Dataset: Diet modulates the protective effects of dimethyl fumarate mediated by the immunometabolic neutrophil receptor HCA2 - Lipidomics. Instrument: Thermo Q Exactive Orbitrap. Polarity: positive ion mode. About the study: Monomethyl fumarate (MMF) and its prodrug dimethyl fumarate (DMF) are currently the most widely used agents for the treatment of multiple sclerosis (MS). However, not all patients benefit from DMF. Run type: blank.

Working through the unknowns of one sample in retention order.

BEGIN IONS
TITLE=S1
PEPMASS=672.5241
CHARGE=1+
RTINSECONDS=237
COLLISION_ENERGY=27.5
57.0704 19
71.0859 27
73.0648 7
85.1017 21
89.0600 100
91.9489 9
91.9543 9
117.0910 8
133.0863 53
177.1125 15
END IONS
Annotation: Main product ions: 133.0863 C6H13O3+, 89.0600 C4H9O2+, 85.1017 C6H13+, 71.0859 C5H11+. [M+NH4]+ of C34H70O11; a weak lead is CCCCCCCCCCCCCCOCCOCCOCCOCCOCCOCCOCCOCCOCCOCCO or something close to it. Class: Organooxygen compounds. Confidence 0.59.
Candidates for C34H70O11 [M+NH4]+, with the chance of each: CCCCCCCCCCCCCCOCCOCCOCCOCCOCCOCCOCCOCCOCCOCCO: 0.59; none of these: 0.41

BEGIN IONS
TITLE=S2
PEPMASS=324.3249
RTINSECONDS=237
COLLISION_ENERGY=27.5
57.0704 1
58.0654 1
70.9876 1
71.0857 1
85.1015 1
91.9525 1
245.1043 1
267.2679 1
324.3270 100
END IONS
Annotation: Ion formula probably C21H42NO+. Confidence 0.74.

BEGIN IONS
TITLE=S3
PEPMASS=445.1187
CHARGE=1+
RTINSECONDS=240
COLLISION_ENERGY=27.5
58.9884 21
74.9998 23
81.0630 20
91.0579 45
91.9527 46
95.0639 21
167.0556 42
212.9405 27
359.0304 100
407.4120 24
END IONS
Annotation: Ion formula probably C20H26KN2O5S+. Much of the strong signal is not assigned to this ion.

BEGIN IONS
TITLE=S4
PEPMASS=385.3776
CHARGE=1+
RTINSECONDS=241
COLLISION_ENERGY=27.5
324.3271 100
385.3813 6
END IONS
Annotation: Ion formula probably C23H49N2O2+. Confidence 0.69.
Candidates for C23H48N2O2 [M+H]+, with the chance of each: N,N-dimethyl-3-(octadecanoylamino)propan-1-amine oxide, CCCCCCCCCCCCCCCCCC(=O)NCCC[N+](C)(C)[O-]: 0.37; none of these: 0.63

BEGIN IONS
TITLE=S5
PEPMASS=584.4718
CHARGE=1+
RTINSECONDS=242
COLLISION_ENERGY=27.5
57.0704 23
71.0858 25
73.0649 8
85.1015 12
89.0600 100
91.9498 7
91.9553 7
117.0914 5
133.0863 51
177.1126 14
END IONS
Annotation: Assigned ions: 133.0863 C6H13O3+, 89.0600 C4H9O2+, 71.0858 C5H11+, 57.0704 C4H9+. [M+NH4]+ of C30H62O9; a weak lead is CCCCCCCCCCCCCCOCCOCCOCCOCCOCCOCCOCCOCCO or something close to it. Class: Organooxygen compounds. Confidence 0.60.
Candidates for C30H62O9 [M+NH4]+, with the chance of each: CCCCCCCCCCCCCCOCCOCCOCCOCCOCCOCCOCCOCCO: 0.60; none of these: 0.40

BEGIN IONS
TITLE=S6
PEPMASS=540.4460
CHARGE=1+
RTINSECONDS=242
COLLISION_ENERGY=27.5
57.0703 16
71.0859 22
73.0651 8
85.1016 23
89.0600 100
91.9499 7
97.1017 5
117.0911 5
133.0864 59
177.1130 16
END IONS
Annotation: Fragments: 85.1016 C6H13+, 71.0859 C5H11+, 57.0703 C4H9+. [M+NH4]+ of C28H58O8; a weak lead is CCCCCCCCCCCCCCOCCOCCOCCOCCOCCOCCOCCO or something close to it. Class: Organooxygen compounds. Confidence 0.60.
Candidates for C28H58O8 [M+NH4]+, with the chance of each: CCCCCCCCCCCCCCOCCOCCOCCOCCOCCOCCOCCO: 0.60; none of these: 0.40

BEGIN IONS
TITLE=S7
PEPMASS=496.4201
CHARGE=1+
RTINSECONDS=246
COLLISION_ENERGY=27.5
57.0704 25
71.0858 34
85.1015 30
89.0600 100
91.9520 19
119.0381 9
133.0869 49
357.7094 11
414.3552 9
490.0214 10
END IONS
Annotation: Peaks explained: 85.1015 C6H13+, 71.0858 C5H11+, 57.0704 C4H9+. [M+NH4]+ of C26H54O7; a weak lead is 3,6,9,12,15,18-Hexaoxadotriacontan-1-ol, CCCCCCCCCCCCCCOCCOCCOCCOCCOCCOCCO or something close to it. Class: Organooxygen compounds. Confidence 0.56.
Candidates for C26H54O7 [M+NH4]+, with the chance of each: 3,6,9,12,15,18-Hexaoxadotriacontan-1-ol, CCCCCCCCCCCCCCOCCOCCOCCOCCOCCOCCO: 0.56; none of these: 0.44

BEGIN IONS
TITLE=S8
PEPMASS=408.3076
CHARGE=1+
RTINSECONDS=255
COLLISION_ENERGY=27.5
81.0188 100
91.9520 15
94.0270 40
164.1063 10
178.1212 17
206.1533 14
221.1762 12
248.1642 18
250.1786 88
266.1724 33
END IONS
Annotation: Formula candidates: C22H43NNaO4+ (74% of fragment height). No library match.

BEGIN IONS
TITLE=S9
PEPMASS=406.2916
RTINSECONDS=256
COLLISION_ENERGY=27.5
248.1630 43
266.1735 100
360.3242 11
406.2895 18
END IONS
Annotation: No formula scored well. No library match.

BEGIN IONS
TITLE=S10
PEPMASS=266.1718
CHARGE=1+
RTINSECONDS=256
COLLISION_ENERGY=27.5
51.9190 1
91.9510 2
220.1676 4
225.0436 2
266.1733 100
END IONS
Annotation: Precursor loses CH2O2 to 220.1676. Ion formula probably C13H25NNaO3+. A better scan would help confirm this.

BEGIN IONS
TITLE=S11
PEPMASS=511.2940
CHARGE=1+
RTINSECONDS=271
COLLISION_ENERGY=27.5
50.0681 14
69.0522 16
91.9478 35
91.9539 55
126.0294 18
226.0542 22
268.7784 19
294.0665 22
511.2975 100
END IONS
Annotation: Composition C29H45NaO4P+; not identified further. This ion alone may not settle the call. Much of the strong signal is not assigned to this ion.

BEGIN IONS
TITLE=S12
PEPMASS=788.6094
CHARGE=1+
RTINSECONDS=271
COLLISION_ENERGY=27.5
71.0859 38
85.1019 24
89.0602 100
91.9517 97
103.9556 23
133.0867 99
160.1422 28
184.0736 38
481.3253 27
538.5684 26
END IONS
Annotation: No formula scored well. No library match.

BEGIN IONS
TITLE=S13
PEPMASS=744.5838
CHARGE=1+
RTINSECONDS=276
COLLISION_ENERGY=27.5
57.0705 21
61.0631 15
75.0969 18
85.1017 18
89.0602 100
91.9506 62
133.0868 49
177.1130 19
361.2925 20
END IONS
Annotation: Fragment formulas: 361.2925 C27H37+, 177.1130 C8H17O4+, 133.0868 C6H13O3+, 89.0602 C4H9O2+, 85.1017 C6H13+, 57.0705 C4H9+. [M+NH4]+ of C38H78O12; a weak lead is CCCCCCCCCCCCCCCCOCCOCCOCCOCCOCCOCCOCCOCCOCCOCCOCCO or something close to it. Class: Organooxygen compounds. Confidence 0.58.
Candidates for C38H78O12 [M+NH4]+, with the chance of each: CCCCCCCCCCCCCCCCOCCOCCOCCOCCOCCOCCOCCOCCOCCOCCOCCO: 0.58; none of these: 0.42

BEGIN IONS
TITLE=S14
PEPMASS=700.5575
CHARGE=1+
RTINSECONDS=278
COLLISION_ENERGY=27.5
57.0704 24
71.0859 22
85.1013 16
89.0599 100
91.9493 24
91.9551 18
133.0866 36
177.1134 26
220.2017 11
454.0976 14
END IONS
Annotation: Main product ions: 177.1134 C8H17O4+, 133.0866 C6H13O3+, 89.0599 C4H9O2+, 57.0704 C4H9+. [M+NH4]+ of C36H74O11; a weak lead is CCCCCCCCCCCCCCCCOCCOCCOCCOCCOCCOCCOCCOCCOCCOCCO or something close to it. Class: Organooxygen compounds. Confidence 0.55.
Candidates for C36H74O11 [M+NH4]+, with the chance of each: CCCCCCCCCCCCCCCCOCCOCCOCCOCCOCCOCCOCCOCCOCCOCCO: 0.55; none of these: 0.45

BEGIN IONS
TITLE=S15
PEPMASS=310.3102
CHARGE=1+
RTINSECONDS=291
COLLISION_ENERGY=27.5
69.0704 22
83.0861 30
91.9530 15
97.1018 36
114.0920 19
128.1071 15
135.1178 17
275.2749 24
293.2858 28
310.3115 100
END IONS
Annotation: Precursor loses NH3 to 293.2858, H2O + NH3 to 275.2749. Fragment formulas: 293.2858 C20H37O+, 97.1018 C7H13+, 83.0861 C6H11+. C20H40NO+; most likely C20H39NO as [M+H]+. No structure assigned. Confidence 0.80.

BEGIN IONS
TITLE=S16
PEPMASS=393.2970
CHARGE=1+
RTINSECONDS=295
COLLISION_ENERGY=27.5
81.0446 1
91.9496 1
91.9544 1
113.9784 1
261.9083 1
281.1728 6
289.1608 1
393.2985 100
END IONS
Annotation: Tentatively Di(2-ethylhexyl) adipate, CCCCC(CC)COC(=O)CCCCC(=O)OCC(CC)CCCC (C22H42O4, [M+Na]+). Confidence 0.54.
Candidates for C22H42O4 [M+Na]+, with the chance of each: Di(2-ethylhexyl) adipate, CCCCC(CC)COC(=O)CCCCC(=O)OCC(CC)CCCC: 0.54; Dioctyl adipate, CCCCCCCCOC(=O)CCCCC(=O)OCCCCCCCC: 0.11; none of these: 0.35

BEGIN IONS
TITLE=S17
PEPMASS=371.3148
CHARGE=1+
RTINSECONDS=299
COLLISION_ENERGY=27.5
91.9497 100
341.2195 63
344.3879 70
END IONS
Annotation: Ion formula probably C22H43O4+. This ion alone may not settle the call. Much of the strong signal is not assigned to this ion.

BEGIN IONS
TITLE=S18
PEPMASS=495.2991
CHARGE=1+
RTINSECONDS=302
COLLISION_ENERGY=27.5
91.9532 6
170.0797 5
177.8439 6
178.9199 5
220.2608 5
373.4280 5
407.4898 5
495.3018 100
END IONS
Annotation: Ion formula probably C29H45NaO3P+. This ion alone may not settle the call.

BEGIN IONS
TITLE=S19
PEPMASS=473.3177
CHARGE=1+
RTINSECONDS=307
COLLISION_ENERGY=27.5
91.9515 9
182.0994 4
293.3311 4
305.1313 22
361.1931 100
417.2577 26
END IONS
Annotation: Precursor loses C4H8 to 417.2577. Peaks explained: 417.2577 C25H38O3P+, 361.1931 C21H30O3P+, 305.1313 C17H22O3P+. Ion formula probably C29H46O3P+. Class: Benzene and substituted derivatives. Confidence 0.72.
Candidates for C29H45O3P [M+H]+, with the chance of each: CC(C)(C)c1ccc(OP(C)(=O)Oc2ccc(C(C)(C)C)cc2C(C)(C)C)c(C(C)(C)C)c1: 0.30; bis(2,4-ditert-butylphenyl) methyl phosphite, COP(Oc1ccc(C(C)(C)C)cc1C(C)(C)C)Oc1ccc(C(C)(C)C)cc1C(C)(C)C: 0.11; Cc1cc(C(C)(C)C)c(OP(O)Oc2ccc(C(C)(C)C)cc2C(C)(C)C)c(C(C)(C)C)c1: 0.04; Cc1cc(C(C)(C)C)cc(C(C)(C)C)c1OP(O)Oc1ccc(C(C)(C)C)cc1C(C)(C)C: 0.03; none of these: 0.52

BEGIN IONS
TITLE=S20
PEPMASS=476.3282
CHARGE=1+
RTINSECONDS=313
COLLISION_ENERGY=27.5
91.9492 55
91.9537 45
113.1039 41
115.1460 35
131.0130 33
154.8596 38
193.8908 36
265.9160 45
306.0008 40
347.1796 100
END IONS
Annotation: Composition C28H47NO3P+; not identified further. This ion alone may not settle the call. Much of the strong signal is not assigned to this ion.

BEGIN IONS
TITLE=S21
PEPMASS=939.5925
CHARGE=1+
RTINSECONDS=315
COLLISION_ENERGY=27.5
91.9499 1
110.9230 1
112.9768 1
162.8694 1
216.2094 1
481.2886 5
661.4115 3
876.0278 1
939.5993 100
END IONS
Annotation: Ion formula probably C56H84NaO10+. A better scan would help confirm this. Confidence 0.73.

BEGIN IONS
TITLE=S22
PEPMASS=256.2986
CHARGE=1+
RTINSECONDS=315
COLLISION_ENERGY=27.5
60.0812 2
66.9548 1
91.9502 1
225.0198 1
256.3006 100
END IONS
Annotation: Ion formula probably C17H38N+.

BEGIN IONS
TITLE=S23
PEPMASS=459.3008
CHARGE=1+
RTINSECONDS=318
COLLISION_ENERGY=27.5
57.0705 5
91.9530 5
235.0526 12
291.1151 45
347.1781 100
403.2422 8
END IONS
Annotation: Peaks explained: 403.2422 C24H36O3P+, 347.1781 C20H28O3P+, 291.1151 C16H20O3P+, 235.0526 C12H12O3P+, 57.0705 C4H9+. C28H44O3P+; most likely C28H43O3P as [M+H]+. No structure assigned. Class: Benzene and substituted derivatives. Confidence 0.88.
Candidates for C28H43O3P [M+H]+, with the chance of each: bis(2,4-ditert-butylphenyl) hydrogen phosphite, CC(C)(C)c1ccc(OP(O)Oc2ccc(C(C)(C)C)cc2C(C)(C)C)c(C(C)(C)C)c1: 0.49; bis(3,5-ditert-butylphenyl) hydrogen phosphite, CC(C)(C)c1cc(OP(O)Oc2cc(C(C)(C)C)cc(C(C)(C)C)c2)cc(C(C)(C)C)c1: 0.03; bis(3,4-ditert-butylphenyl) hydrogen phosphite, CC(C)(C)c1ccc(OP(O)Oc2ccc(C(C)(C)C)c(C(C)(C)C)c2)cc1C(C)(C)C: 0.03; none of these: 0.45

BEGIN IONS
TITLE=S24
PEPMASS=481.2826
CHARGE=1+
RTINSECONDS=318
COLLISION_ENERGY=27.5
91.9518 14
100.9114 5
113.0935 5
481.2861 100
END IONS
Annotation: Composition C28H43NaO3P+; not identified further. This ion alone may not settle the call.

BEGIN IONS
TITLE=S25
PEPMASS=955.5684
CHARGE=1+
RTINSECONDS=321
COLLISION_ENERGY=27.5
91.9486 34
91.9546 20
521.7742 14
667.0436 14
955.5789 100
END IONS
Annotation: Ion formula probably C56H84KO10+. This ion alone may not settle the call.

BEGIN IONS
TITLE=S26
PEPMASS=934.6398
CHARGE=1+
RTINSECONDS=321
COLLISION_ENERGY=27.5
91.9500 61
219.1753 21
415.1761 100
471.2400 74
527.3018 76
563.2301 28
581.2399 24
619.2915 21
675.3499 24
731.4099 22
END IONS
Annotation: Peaks explained: 581.2399 C32H37O10+, 527.3018 C31H43O7+, 471.2400 C27H35O7+, 415.1761 C23H27O7+. Tentatively CC(C)(C)c1cc(CCC(=O)OCC(CO)(COC(=O)CCc2cc(C(C)(C)C)c(O)c(C(C)(C)C)c2)COC(=O)CCc2cc(C(C)(C)C)c(O)c(C(C)(C)C)c2)cc(C(C)(C)C)c1O (C56H84O10, [M+NH4]+). Confidence 0.67.
Candidates for C56H84O10 [M+NH4]+, with the chance of each: CC(C)(C)c1cc(CCC(=O)OCC(CO)(COC(=O)CCc2cc(C(C)(C)C)c(O)c(C(C)(C)C)c2)COC(=O)CCc2cc(C(C)(C)C)c(O)c(C(C)(C)C)c2)cc(C(C)(C)C)c1O: 0.67; none of these: 0.33

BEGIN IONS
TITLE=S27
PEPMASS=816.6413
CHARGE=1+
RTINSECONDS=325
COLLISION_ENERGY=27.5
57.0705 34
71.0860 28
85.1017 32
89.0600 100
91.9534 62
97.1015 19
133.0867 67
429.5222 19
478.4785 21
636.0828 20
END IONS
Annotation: Assigned ions: 133.0867 C6H13O3+, 89.0600 C4H9O2+, 85.1017 C6H13+, 57.0705 C4H9+. C42H90NO13+; most likely C42H86O13 as [M+NH4]+. No structure assigned. Confidence 0.81.
Candidates for C42H86O13 [M+NH4]+, with the chance of each: CCCCCCCCCCCCCCCCCCOCCOCCOCCOCCOCCOCCOCCOCCOCCOCCOCCOCCO: 0.44; CCCCCCCCCCOCCOCCOCCOCCOCCOCCOCCOCCOCCOCCOCCOCCOCCCCCCCC: 0.15; CCCCCCCCCOCCOCCOCCOCCOCCOCCOCCOCCOCCOCCOCCOCCOCCCCCCCCC: 0.04; none of these: 0.37

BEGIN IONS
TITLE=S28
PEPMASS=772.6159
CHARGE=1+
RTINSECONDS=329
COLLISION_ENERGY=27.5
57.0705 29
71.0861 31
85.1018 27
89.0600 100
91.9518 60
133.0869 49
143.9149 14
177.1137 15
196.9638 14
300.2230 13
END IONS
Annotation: Fragments: 133.0869 C6H13O3+, 89.0600 C4H9O2+, 71.0861 C5H11+. [M+NH4]+ of C40H82O12; a weak lead is CCCCCCCCCCCCCCCCCCOCCOCCOCCOCCOCCOCCOCCOCCOCCOCCOCCO or something close to it. Class: Organooxygen compounds. Confidence 0.54.
Candidates for C40H82O12 [M+NH4]+, with the chance of each: CCCCCCCCCCCCCCCCCCOCCOCCOCCOCCOCCOCCOCCOCCOCCOCCOCCO: 0.54; none of these: 0.46

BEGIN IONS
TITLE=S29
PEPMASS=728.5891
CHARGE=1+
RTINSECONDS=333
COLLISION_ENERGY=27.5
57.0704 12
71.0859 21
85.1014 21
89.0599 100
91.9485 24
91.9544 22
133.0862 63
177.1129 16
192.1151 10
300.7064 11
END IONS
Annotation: Peaks explained: 85.1014 C6H13+, 71.0859 C5H11+, 57.0704 C4H9+. C38H82NO11+; most likely C38H78O11 as [M+NH4]+. No structure assigned. Class: Organooxygen compounds. Confidence 0.79.
Candidates for C38H78O11 [M+NH4]+, with the chance of each: CCCCCCCCCCCCCCCCCCOCCOCCOCCOCCOCCOCCOCCOCCOCCOCCO: 0.46; CCCCCCCCCCCCCCCCOCCOCCOCCOCCOCCOCCOCCOCCOCCOCCOCC: 0.04; none of these: 0.50

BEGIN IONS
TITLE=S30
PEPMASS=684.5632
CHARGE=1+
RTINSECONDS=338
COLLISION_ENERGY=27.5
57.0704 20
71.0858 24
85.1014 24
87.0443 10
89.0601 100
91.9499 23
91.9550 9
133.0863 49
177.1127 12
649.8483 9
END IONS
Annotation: Fragments: 85.1014 C6H13+, 71.0858 C5H11+. [M+NH4]+ of C36H74O10; a weak lead is CCCCCCCCCCCCCCCCCCOCCOCCOCCOCCOCCOCCOCCOCCOCCO or something close to it. Class: Organooxygen compounds. Confidence 0.65.
Candidates for C36H74O10 [M+NH4]+, with the chance of each: CCCCCCCCCCCCCCCCCCOCCOCCOCCOCCOCCOCCOCCOCCOCCO: 0.65; none of these: 0.35

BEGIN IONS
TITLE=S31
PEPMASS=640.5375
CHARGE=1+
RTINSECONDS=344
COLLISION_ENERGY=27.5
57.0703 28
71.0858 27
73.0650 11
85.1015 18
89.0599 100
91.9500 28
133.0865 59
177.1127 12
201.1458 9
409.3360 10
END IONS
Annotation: Fragments: 85.1015 C6H13+, 73.0650 C4H9O+, 71.0858 C5H11+, 57.0703 C4H9+. [M+NH4]+ of C34H70O9; a weak lead is CCCCCCCCCCCCCCCCCCOCCOCCOCCOCCOCCOCCOCCOCCO or something close to it. Class: Organooxygen compounds. Confidence 0.59.
Candidates for C34H70O9 [M+NH4]+, with the chance of each: CCCCCCCCCCCCCCCCCCOCCOCCOCCOCCOCCOCCOCCOCCO: 0.59; none of these: 0.41

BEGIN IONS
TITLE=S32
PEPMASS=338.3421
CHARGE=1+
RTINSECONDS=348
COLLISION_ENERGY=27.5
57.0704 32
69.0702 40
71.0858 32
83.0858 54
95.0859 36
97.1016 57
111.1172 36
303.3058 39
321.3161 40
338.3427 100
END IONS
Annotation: Precursor loses NH3 to 321.3161, H2O + NH3 to 303.3058. Assigned ions: 97.1016 C7H13+, 83.0858 C6H11+. C22H44NO+; most likely C22H43NO as [M+H]+. No structure assigned. Class: Fatty Acyls. Confidence 0.96.

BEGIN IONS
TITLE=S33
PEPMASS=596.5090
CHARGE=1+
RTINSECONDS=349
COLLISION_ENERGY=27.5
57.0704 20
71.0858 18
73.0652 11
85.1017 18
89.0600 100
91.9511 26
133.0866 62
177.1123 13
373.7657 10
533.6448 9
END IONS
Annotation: C32H70NO8+; most likely C32H66O8 as [M+NH4]+. No structure assigned. Class: Organooxygen compounds. Confidence 0.82.
Candidates for C32H66O8 [M+NH4]+, with the chance of each: CCCCCCCCCCCCCCCCCCOCCOCCOCCOCCOCCOCCOCCO: 0.49; none of these: 0.51

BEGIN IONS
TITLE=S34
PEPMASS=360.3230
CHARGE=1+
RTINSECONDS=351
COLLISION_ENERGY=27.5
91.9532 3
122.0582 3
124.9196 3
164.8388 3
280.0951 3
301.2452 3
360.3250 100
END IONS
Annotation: Composition C22H43NNaO+; not identified further. This ion alone may not settle the call.
